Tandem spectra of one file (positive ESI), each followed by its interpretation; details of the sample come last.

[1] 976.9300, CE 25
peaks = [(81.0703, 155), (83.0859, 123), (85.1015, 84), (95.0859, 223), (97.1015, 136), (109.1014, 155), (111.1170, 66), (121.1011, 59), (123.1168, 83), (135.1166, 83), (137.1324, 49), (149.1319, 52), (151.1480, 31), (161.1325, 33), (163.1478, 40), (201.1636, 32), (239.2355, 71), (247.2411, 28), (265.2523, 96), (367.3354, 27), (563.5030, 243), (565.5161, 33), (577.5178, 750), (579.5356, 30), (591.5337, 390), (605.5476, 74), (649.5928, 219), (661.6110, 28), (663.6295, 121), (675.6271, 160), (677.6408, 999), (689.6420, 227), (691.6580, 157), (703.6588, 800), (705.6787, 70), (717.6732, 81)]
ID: The ion is C62H122NO6+. Likely class: Glycerolipids. Retention 18.6 min.
Peaks: 705.6787 C46H89O4+; 703.6588 C46H87O4+; 675.6271 C44H83O4+; 663.6295 C43H83O4+; 591.5337 C38H71O4+; 577.5178 C37H69O4+; 563.5030 C36H67O4+; 265.2523 C18H33O+; 149.1319 C11H17+; 137.1324 C10H17+; 135.1166 C10H15+; 123.1168 C9H15+; 121.1011 C9H13+; 111.1170 C8H15+; 109.1014 C8H13+; 97.1015 C7H13+; 95.0859 C7H11+; 85.1015 C6H13+; 83.0859 C6H11+; 81.0703 C6H9+

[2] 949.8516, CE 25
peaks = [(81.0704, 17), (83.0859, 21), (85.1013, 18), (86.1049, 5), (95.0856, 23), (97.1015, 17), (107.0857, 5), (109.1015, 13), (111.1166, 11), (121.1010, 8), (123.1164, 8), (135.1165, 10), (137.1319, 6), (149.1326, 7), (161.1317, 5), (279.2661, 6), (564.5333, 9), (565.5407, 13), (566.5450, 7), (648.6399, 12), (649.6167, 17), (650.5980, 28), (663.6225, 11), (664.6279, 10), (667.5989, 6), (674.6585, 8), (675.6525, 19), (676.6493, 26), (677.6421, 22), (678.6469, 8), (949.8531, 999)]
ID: By mass alone: 149.1326 C11H17+, 135.1165 C10H15+, 123.1164 C9H15+, 121.1010 C9H13+, 111.1166 C8H15+, 109.1015 C8H13+, 107.0857 C8H11+, 97.1015 C7H13+, 95.0856 C7H11+, 85.1013 C6H13+, 83.0859 C6H11+, 81.0704 C6H9+. Formula: undetermined. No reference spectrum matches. The spectrum may be mixed. Retention 18.6 min.

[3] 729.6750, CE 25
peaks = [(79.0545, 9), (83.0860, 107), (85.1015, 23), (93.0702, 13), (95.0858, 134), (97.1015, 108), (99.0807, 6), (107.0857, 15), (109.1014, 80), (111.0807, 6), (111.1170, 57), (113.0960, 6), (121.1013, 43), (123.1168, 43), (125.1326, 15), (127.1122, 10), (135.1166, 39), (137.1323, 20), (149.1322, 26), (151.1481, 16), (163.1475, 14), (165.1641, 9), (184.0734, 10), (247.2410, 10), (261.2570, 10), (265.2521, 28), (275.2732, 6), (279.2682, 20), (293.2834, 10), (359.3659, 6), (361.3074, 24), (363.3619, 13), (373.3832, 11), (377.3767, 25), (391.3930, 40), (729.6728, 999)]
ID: Formula candidates: C48H89O4+, score 0.78. The first would be C48H88O4 as [M+H]+. Under C48H89O4+: fragment formulas: 391.3930 C27H51O+, 373.3832 C27H49+, 363.3619 C25H47O+, 293.2834 C20H37O+, 279.2682 C19H35O+, 275.2732 C20H35+, 265.2521 C18H33O+, 261.2570 C19H33+, 165.1641 C12H21+, 163.1475 C12H19+, 151.1481 C11H19+, 149.1322 C11H17+, 137.1323 C10H17+, 135.1166 C10H15+, 127.1122 C8H15O+, 125.1326 C9H17+, 123.1168 C9H15+, 121.1013 C9H13+, 113.0960 C7H13O+, 111.1170 C8H15+, 111.0807 C7H11O+, 109.1014 C8H13+, 107.0857 C8H11+, 99.0807 C6H11O+, 97.1015 C7H13+, 95.0858 C7H11+, 93.0702 C7H9+, 85.1015 C6H13+, 83.0860 C6H11+, 79.0545 C6H7+. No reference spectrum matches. Retention 18.6 min.

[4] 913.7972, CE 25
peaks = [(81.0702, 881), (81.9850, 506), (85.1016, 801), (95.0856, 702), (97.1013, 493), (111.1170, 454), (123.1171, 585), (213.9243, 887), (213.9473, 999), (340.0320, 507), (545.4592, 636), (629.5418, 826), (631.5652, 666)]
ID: The ion is C57H110KO5+. Another ion of the same compound would help confirm this. Retention 18.5 min.
Peaks: 631.5652 C41H75O4+; 123.1171 C9H15+; 111.1170 C8H15+; 97.1013 C7H13+; 95.0856 C7H11+; 85.1016 C6H13+; 81.0702 C6H9+

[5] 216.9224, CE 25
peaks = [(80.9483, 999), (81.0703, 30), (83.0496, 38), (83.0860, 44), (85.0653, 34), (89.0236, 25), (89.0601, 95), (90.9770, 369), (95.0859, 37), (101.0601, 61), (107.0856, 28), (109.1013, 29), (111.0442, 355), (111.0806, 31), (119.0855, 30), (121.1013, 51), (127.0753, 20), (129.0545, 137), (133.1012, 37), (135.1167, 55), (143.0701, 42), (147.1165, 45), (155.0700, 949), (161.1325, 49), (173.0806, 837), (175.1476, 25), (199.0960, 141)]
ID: Probably not a sample metabolite as such: salt cluster ion, C2H2O4ClNa4+. The spectrum may be mixed. Retention 19.1 min.

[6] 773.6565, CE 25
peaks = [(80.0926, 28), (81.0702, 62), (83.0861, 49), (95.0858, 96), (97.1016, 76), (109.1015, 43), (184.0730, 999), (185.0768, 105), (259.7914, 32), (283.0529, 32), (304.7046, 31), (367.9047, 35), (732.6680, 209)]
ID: By mass alone: 97.1016 C7H13+, 95.0858 C7H11+, 81.0702 C6H9+. Formula: undetermined. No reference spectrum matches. Retention 18.7 min.

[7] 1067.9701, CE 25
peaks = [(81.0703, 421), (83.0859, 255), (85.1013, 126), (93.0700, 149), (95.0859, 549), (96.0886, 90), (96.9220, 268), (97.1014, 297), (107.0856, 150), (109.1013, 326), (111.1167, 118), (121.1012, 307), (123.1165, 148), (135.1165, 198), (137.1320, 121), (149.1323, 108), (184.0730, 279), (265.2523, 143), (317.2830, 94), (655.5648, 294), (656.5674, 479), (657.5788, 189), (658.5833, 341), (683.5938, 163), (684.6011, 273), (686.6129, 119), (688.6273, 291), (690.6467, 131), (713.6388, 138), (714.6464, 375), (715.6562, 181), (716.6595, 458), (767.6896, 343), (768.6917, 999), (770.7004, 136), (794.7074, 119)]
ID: The ion is C69H128NO6+. The selected precursor is its M+1 isotope peak. Retention 18.5 min.

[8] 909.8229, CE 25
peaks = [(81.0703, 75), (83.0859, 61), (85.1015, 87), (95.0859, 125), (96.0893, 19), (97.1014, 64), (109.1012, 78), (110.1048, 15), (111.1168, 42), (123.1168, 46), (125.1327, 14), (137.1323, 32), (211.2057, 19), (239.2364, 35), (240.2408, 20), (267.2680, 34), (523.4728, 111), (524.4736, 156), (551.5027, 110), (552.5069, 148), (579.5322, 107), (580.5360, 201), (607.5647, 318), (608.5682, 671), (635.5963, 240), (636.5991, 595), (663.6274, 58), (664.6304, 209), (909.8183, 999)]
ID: By mass alone: 123.1168 C9H15+, 111.1168 C8H15+, 109.1012 C8H13+, 97.1014 C7H13+, 95.0859 C7H11+, 85.1015 C6H13+, 83.0859 C6H11+, 81.0703 C6H9+. Formula: undetermined. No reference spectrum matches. The spectrum may be mixed. Retention 18.3 min.

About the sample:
Source: Homo sapiens
Mass spectrometer: ABI Sciex 6600 TripleTOF
This injection: strain: PLC/PRF/5 (PLC) hepatocellular carcinoma cell line; genotype: wild type; material: Cultured cells; chromatography: HILIC; ACQUITY UPLC BEH Amide (100 x 2.1mm,1.7um)
Project: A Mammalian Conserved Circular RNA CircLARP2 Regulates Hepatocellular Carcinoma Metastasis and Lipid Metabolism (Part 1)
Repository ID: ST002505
